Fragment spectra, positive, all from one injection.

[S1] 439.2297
(439.2301;100) "C21H36NaO8+ (precursor)"
(437.2513;21)
(379.2084;16) "C19H32NaO6+ (loss of C2H4O2)"
(377.2315;3) "C20H34NaO5+ (loss of CH2O3)"
(320.1918;5)
(319.1912;12) "C19H27O4+"
(237.1882;3)
(177.1600;5)
(133.0855;3) "C6H13O3+"
(121.1008;4) "C9H13+"
Result: Best ion formula, uncertain: C21H36NaO8+. (p = 0.61). It comes off at 5.8 min.

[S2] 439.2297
(439.2305;100) "C21H36NaO8+ (precursor)"
(437.2501;8)
(423.3288;2)
(380.2136;2)
(379.2095;12) "C19H32NaO6+ (loss of C2H4O2)"
(377.2307;2) "C20H34NaO5+ (loss of CH2O3)"
(319.1902;5) "C19H27O4+"
(177.1622;3)
(121.1016;3) "C9H13+"
(95.0849;2) "C7H11+"
Result: Best ion formula, uncertain: C21H36NaO8+. A better scan would help confirm this. (p = 0.87). It comes off at 5.8 min.

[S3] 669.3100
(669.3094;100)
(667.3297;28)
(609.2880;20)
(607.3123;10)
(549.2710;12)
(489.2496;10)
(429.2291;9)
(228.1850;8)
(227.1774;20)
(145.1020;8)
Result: Best ion formula, uncertain: C31H50NaO14+. A better scan would help confirm this. It comes off at 5.8 min.

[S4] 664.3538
(664.3586;20) "C31H54NO14+ (precursor)"
(588.3109;24)
(587.3045;74) "C29H47O12+ (loss of C2H7NO2)"
(527.2927;11)
(347.2203;20) "C21H31O4+"
(288.2038;11)
(287.2011;28) "C19H27O2+"
(228.1805;18)
(227.1792;100) "C17H23+"
(145.0988;15)
Result: Best ion formula, uncertain: C31H54NO14+. This ion alone may not settle the call. (p = 0.76). It comes off at 5.9 min.

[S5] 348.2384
(271.1889;58) "C15H27O4+ (loss of C2H7NO2)"
(270.2140;19)
(211.1700;40) "C13H23O2+"
(191.1846;11)
(151.1489;100)
(149.1329;12) "C11H17+"
(123.1132;13)
(109.1008;12) "C8H13+"
(95.0857;34) "C7H11+"
(81.0692;13) "C6H9+"
Result: Best ion formula, uncertain: C17H34NO6+. (p = 0.59). It comes off at 5.9 min.

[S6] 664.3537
(664.3494;17) "C31H54NO14+ (precursor)"
(588.3123;18) "C29H48O12+•"
(587.3051;69) "C29H47O12+ (loss of C2H7NO2)"
(347.2193;15) "C21H31O4+"
(287.1989;23) "C19H27O2+"
(228.1819;20)
(227.1796;100) "C17H23+"
(171.1163;14) "C13H15+"
(145.1002;9) "C11H13+"
(129.0678;13)
Result: Best ion formula, uncertain: C31H54NO14+. This ion alone may not settle the call. (p = 0.74). It comes off at 5.9 min.

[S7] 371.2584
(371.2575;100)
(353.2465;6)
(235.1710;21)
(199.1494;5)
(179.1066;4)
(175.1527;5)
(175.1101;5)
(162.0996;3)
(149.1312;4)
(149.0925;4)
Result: Best ion formula, uncertain: C24H35O3+. A better scan would help confirm this. It comes off at 5.9 min.

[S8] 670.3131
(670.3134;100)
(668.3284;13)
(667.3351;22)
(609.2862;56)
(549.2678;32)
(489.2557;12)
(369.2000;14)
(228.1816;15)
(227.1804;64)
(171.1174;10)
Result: Best ion formula, uncertain: C31H50NaO14+. The selected precursor is its M+1 isotope peak. (p = 0.69). It comes off at 5.9 min.

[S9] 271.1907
(217.1138;9)
(211.1711;15)
(210.9755;13)
(154.9444;9)
(152.1463;24)
(151.1473;100) "C11H19+"
(135.0841;10)
(109.1006;12) "C8H13+"
(95.0848;52) "C7H11+"
(81.0703;10) "C6H9+"
Result: Best ion formula, uncertain: C15H27O4+. (p = 0.85). It comes off at 5.9 min.
Candidates for C15H26O4 [M+H]+, with the chance of each: 0.11 CC(=O)OCCC1C(C)(C)CCCC1(C)OC(C)=O; 0.08 methyl 2-acetyloxy-1-hexylcyclopentane-1-carboxylate, CCCCCCC1(C(=O)OC)CCCC1OC(C)=O; 0.04 CCOC(=O)C1(CCC(C)C)CCCC(C(=O)O)C1; 0.77 not listed

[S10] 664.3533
(664.3525;22) "C31H54NO14+ (precursor)"
(589.3067;9)
(588.3080;22)
(587.3090;66)
(347.2202;17) "C21H31O4+"
(287.2010;31) "C19H27O2+"
(228.1849;16)
(227.1801;100) "C17H23+"
(171.1152;12)
(157.1005;11) "C12H13+"
Result: Best ion formula, uncertain: C31H54NO14+. This ion alone may not settle the call. (p = 0.75). It comes off at 5.9 min.

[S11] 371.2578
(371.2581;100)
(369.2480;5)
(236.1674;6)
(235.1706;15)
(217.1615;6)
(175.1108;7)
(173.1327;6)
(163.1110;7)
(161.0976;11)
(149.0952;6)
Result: Best ion formula, uncertain: C24H35O3+. It comes off at 5.9 min.

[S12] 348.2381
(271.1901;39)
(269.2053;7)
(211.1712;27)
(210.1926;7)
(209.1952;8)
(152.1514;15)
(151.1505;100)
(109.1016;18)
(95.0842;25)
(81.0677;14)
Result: Best ion formula, uncertain: C17H34NO6+. A better scan would help confirm this. Some main peaks are unassigned, so the spectrum may be mixed. It comes off at 5.9 min.

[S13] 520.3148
(444.2669;41)
(443.2634;98) "C23H39O8+ (loss of C2H7NO2)"
(441.2852;58) "C24H41O7+ (loss of CH5NO3)"
(383.2460;55) "C24H33NO3+•"
(323.2215;62) "C19H31O4+"
(263.2002;70) "C17H27O2+"
(203.1791;100) "C15H23+"
(161.1304;38)
(119.0840;33)
(107.0839;32)
Result: Best ion formula, uncertain: C25H46NO10+. A better scan would help confirm this. (p = 0.80). It comes off at 5.9 min.

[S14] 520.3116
(443.2624;100) "C23H39O8+ (loss of C2H7NO2)"
(441.2857;16) "C24H41O7+ (loss of CH5NO3)"
(384.2466;17)
(383.2436;59) "C21H35O6+"
(323.2207;36) "C19H31O4+"
(263.2004;38) "C17H27O2+"
(261.2215;19) "C18H29O+"
(204.1842;21)
(203.1787;74) "C15H23+"
(147.1162;27) "C11H15+"
Result: Best ion formula, uncertain: C25H46NO10+. A better scan would help confirm this. (p = 0.81). It comes off at 5.9 min.

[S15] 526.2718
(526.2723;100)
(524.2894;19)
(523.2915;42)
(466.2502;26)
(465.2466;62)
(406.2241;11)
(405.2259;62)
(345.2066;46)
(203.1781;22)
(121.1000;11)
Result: No confident formula. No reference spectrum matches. It comes off at 6.0 min.

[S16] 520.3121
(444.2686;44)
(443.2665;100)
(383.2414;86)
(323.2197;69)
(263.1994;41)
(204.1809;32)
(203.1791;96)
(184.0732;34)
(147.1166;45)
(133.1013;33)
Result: Fragments with one fitting formula: 147.1166 C11H15+, 133.1013 C10H13+. No confident formula. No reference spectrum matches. It comes off at 6.0 min.

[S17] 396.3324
(396.3309;8) "C20H46NO6+ (precursor)"
(380.3097;22)
(379.3063;100) "C20H43O6+ (loss of NH3)"
(379.2560;4)
(240.1537;7)
(239.1475;75) "C10H23O6+"
(177.1128;10) "C8H17O4+"
(141.1631;11) "C10H21+"
(133.0848;40) "C6H13O3+"
(89.0592;49) "C4H9O2+"
Result: [M+NH4]+ of C20H42O6; a weak lead is 2-[2-[2-[2-(2-decoxyethoxy)ethoxy]ethoxy]ethoxy]ethanol, CCCCCCCCCCOCCOCCOCCOCCOCCO or something close to it. (p = 0.53). It comes off at 6.0 min.
Candidates for C20H42O6 [M+NH4]+, with the chance of each: 0.53 2-[2-[2-[2-(2-decoxyethoxy)ethoxy]ethoxy]ethoxy]ethanol, CCCCCCCCCCOCCOCCOCCOCCOCCO; 0.06 CCCCC(C)CCCCOCCOCCOCCOCCOCCO; 0.04 CCCCCC(CCC)COCCOCCOCCOCCOCCO; 0.37 not listed

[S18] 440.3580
(440.3560;31) "C22H50NO7+ (precursor)"
(424.3374;19)
(423.3294;100) "C22H47O7+ (loss of NH3)"
(284.1768;14)
(283.1758;82) "C12H27O7+"
(203.1792;10) "C15H23+"
(177.1112;14) "C8H17O4+"
(133.0853;61) "C6H13O3+"
(89.0587;46) "C4H9O2+"
(85.0989;8)
Result: [M+NH4]+ of C22H46O7; a weak lead is CCCCCCCCCCOCCOCCOCCOCCOCCOCCO or something close to it. Likely class: Organooxygen compounds. (p = 0.61). It comes off at 6.0 min.
Candidates for C22H46O7 [M+NH4]+, with the chance of each: 0.61 CCCCCCCCCCOCCOCCOCCOCCOCCOCCO; 0.05 CC(C)CCCCCCCOCCOCCOCCOCCOCCOCCO; 0.03 CCCCCC(CCC)COCCOCCOCCOCCOCCOCCO; 0.31 not listed

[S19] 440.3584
(440.3590;23) "C22H50NO7+ (precursor)"
(424.3346;18)
(423.3308;100) "C22H47O7+ (loss of NH3)"
(379.2083;9)
(283.1729;29) "C12H27O7+"
(203.1821;6)
(177.1624;6) "C13H21+"
(177.1108;9) "C8H17O4+"
(133.0850;20) "C6H13O3+"
(89.0587;28) "C4H9O2+"
Result: [M+NH4]+ of C22H46O7; a weak lead is CCCCCCCCCCOCCOCCOCCOCCOCCOCCO or something close to it. (p = 0.61). It comes off at 6.0 min.
Candidates for C22H46O7 [M+NH4]+, with the chance of each: 0.61 CCCCCCCCCCOCCOCCOCCOCCOCCOCCO; 0.05 CC(C)CCCCCCCOCCOCCOCCOCCOCCOCCO; 0.03 CCCCCC(CCC)COCCOCCOCCOCCOCCOCCO; 0.31 not listed

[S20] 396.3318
(396.3332;10) "C20H46NO6+ (precursor)"
(381.3106;4)
(380.3036;18)
(379.3063;100) "C20H43O6+ (loss of NH3)"
(239.1486;55) "C10H23O6+"
(229.2172;4)
(177.1140;7)
(151.0958;4)
(133.0859;26) "C6H13O3+"
(89.0583;27)
Result: [M+NH4]+ of C20H42O6; a weak lead is 2-[2-[2-[2-(2-decoxyethoxy)ethoxy]ethoxy]ethoxy]ethanol, CCCCCCCCCCOCCOCCOCCOCCOCCO or something close to it. (p = 0.51). It comes off at 6.0 min.
Candidates for C20H42O6 [M+NH4]+, with the chance of each: 0.35 2-[2-[2-[2-(2-decoxyethoxy)ethoxy]ethoxy]ethoxy]ethanol, CCCCCCCCCCOCCOCCOCCOCCOCCO; 0.11 CC(C)CCCCCCCOCCOCCOCCOCCOCCO; 0.05 CCCCCCC(C)CCOCCOCCOCCOCCOCCO; 0.05 CCCCC(C)CCCCOCCOCCOCCOCCOCCO; 0.05 CCCCCCCC(C)COCCOCCOCCOCCOCCO; 0.39 not listed

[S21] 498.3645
(498.3632;100) "C24H52NO9+ (precursor)"
(482.3434;18)
(481.3369;85) "C24H49O9+ (loss of NH3)"
(341.1804;60) "C14H29O9+"
(235.1156;18) "C10H19O6+"
(147.0653;19) "C6H11O4+"
(133.0862;23) "C6H13O3+"
(103.0381;63) "C4H7O3+"
(89.0585;18)
(85.1006;15) "C6H13+"
Result: [M+NH4]+ of C24H48O9; probably CCCCCCCCCCOCCOCCOCCOCCOCCOCCOCC(=O)O or a near isomer. Likely class: Carboxylic acids and derivatives. (p = 0.71). It comes off at 6.0 min.
Candidates for C24H48O9 [M+NH4]+, with the chance of each: 0.71 CCCCCCCCCCOCCOCCOCCOCCOCCOCCOCC(=O)O; 0.29 not listed

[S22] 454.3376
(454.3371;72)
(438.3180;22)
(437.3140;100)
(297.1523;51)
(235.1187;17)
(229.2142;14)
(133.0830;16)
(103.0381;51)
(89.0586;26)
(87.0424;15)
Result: Fragments with one fitting formula: 103.0381 C4H7O3+, 89.0586 C4H9O2+. No confident formula. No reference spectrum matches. It comes off at 6.0 min.

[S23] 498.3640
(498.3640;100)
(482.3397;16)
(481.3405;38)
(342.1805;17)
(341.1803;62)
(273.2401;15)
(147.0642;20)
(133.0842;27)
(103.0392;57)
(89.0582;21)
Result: Fragments with one fitting formula: 103.0392 C4H7O3+. No confident formula. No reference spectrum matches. It comes off at 6.0 min.

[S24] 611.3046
(611.3065;100) "C29H48NaO12+ (precursor)"
(609.3237;21)
(552.2842;7)
(551.2819;32) "C27H44NaO10+ (loss of C2H4O2)"
(549.2943;10)
(491.2604;18)
(431.2413;15) "C23H36NaO6+"
(371.2141;6)
(229.1948;6) "C17H25+"
(133.0999;8) "C10H13+"
Result: Best ion formula, uncertain: C29H48NaO12+. A better scan would help confirm this. (p = 0.77). It comes off at 6.1 min.

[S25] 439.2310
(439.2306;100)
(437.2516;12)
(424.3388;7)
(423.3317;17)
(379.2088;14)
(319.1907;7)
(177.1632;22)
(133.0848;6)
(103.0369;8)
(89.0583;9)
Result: Best ion formula, uncertain: C21H36NaO8+. A better scan would help confirm this. It comes off at 6.1 min.

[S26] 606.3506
(603.4084;40)
(529.3032;100)
(527.3235;28) "C28H47O9+ (loss of CH5NO3)"
(469.2826;42) "C28H39NO5+•"
(409.2561;25) "C23H37O6+"
(349.2349;25) "C21H33O4+"
(289.2129;32)
(229.1951;86) "C17H25+"
(173.1324;33) "C13H17+"
(159.1169;25) "C12H15+"
Result: Best ion formula, uncertain: C29H52NO12+. A better scan would help confirm this. (p = 0.68). It comes off at 6.1 min.

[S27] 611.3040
(611.3040;100) "C29H48NaO12+ (precursor)"
(609.3276;12)
(552.2883;7)
(551.2836;26)
(549.3076;5)
(492.2672;6)
(491.2632;19)
(431.2393;11) "C23H36NaO6+"
(371.2217;8)
(229.1944;5) "C17H25+"
Result: Best ion formula, uncertain: C29H48NaO12+. A better scan would help confirm this. (p = 0.78). It comes off at 6.1 min.

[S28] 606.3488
(603.4059;56)
(529.3027;100) "C27H45O10+ (loss of C2H7NO2)"
(469.2799;66) "C25H41O8+"
(409.2581;29) "C23H37O6+"
(349.2361;43) "C21H33O4+"
(289.2171;40) "C19H29O2+"
(229.1957;71) "C17H25+"
(173.1330;43) "C13H17+"
(159.1179;25)
(145.1026;34)
Result: Best ion formula, uncertain: C29H52NO12+. A better scan would help confirm this. (p = 0.68). It comes off at 6.1 min.

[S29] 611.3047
(611.3058;100) "C29H48NaO12+ (precursor)"
(609.3221;12)
(552.2877;7)
(551.2838;24)
(492.2646;7)
(491.2638;13) "C27H39O8+"
(431.2396;9) "C23H36NaO6+"
(371.2222;7)
(229.1973;6)
(173.1323;4) "C13H17+"
Result: Best ion formula, uncertain: C29H48NaO12+. A better scan would help confirm this. (p = 0.78). It comes off at 6.1 min.

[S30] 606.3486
(603.4086;60)
(530.3069;38) "C27H46O10+•"
(529.3002;100) "C27H45O10+ (loss of C2H7NO2)"
(469.2778;44) "C25H41O8+"
(349.2387;30) "C21H33O4+"
(289.2177;31)
(229.1945;100) "C17H25+"
(173.1320;45) "C13H17+"
(159.1161;38) "C12H15+"
(145.1009;30) "C11H13+"
Result: Best ion formula, uncertain: C29H52NO12+. A better scan would help confirm this. (p = 0.69). It comes off at 6.1 min.

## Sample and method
Sample origin: Homo sapiens
MS platform: maXis
Study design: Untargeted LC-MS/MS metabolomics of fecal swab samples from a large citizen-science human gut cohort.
Material: feces
Extract: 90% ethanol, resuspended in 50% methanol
Data set: AmericanGut3K dataset
